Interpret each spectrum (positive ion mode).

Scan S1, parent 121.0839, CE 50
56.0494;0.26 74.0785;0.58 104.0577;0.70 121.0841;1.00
Precursor loses NH3 to 104.0577. Composition C8H10N+; not identified further. What was isolated is the M+1 isotope of that ion. The spectrum may be mixed. tR 18.0 min.

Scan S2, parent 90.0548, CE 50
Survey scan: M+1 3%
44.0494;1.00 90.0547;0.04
Precursor loses CH2O2 to 44.0494. Likely formula C3H7NO2 ([M+H]+, ion C3H8NO2+). Estimated probability 0.78. tR 18.0 min.
Structure candidates for C3H7NO2 [M+H]+, most likely first: 31% Alanine, CC(N)C(=O)O; 69% not listed

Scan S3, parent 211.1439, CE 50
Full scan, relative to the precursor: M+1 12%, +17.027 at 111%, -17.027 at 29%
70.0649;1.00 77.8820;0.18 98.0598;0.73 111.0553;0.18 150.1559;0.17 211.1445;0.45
Fragments: 98.0598 C5H8NO+, 70.0649 C4H8N+. [M+H]+ of C11H18N2O2; a weak lead is Cyclo(proline-leucine), CC(C)CC1NC(=O)C2CCCN2C1=O or something close to it. Class: Carboxylic acids and derivatives. Estimated probability 0.53. tR 18.0 min.
Structure candidates for C11H18N2O2 [M+H]+, most likely first: 22% Cyclo(proline-leucine), CC(C)CC1NC(=O)C2CCCN2C1=O; 78% not listed

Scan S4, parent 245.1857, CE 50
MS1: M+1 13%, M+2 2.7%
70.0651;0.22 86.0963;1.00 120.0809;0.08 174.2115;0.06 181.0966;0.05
Assigned ions: 120.0809 C8H10N+, 86.0963 C5H12N+, 70.0651 C4H8N+. [M+H]+ of C12H24N2O3; a weak lead is H-Leu-Ile-OH, CCC(C)C(NC(=O)C(N)CC(C)C)C(=O)O or something close to it. Estimated probability 0.57. tR 18.0 min.

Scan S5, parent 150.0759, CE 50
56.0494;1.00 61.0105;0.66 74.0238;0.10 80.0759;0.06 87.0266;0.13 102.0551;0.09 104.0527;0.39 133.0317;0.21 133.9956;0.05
Main product ions: 74.0238 C2H4NO2+, 56.0494 C3H6N+. Likely formula C5H11NO4 ([M+H]+, ion C5H12NO4+). Some main peaks are unassigned, so the spectrum may be mixed. The spectrum may be mixed. tR 18.0 min.

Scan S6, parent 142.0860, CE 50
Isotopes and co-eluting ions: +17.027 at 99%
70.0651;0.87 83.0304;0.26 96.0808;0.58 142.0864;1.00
Precursor loses CH2O2 to 96.0808. Fragments: 96.0808 C6H10N+, 70.0651 C4H8N+. Likely formula C7H11NO2 ([M+H]+, ion C7H12NO2+). Estimated probability 0.74. tR 18.0 min.

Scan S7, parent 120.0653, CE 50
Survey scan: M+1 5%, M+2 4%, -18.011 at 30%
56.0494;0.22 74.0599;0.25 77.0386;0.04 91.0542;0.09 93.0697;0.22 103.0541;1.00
Precursor loses CH2O2 to 74.0599, CH2O2 + H2O to 56.0494. Fragments: 74.0599 C3H8NO+, 56.0494 C3H6N+. Composition C4H10NO3+; not identified further. tR 18.0 min.

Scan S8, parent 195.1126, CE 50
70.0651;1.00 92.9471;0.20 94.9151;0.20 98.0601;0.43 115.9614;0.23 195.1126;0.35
Fragment formulas: 98.0601 C5H8NO+, 70.0651 C4H8N+. Likely formula C10H14N2O2 ([M+H]+, ion C10H15N2O2+). Estimated probability 0.79. The spectrum may be mixed. tR 18.0 min.
Structure candidates for C10H14N2O2 [M+H]+, most likely first: 29% O=C1C2CCCN2C(=O)C2CCCN12; 71% not listed

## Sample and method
Organism: Escherichia coli
MS platform: Thermo Orbitrap Exploris 240
Time: 2 h
Material: culture supernatant
Strain: clinical isolate
Dose: 4x MIC
Run details: treatment: 4MIC CZA - 0MIC TGC; timepoint: 2h
Data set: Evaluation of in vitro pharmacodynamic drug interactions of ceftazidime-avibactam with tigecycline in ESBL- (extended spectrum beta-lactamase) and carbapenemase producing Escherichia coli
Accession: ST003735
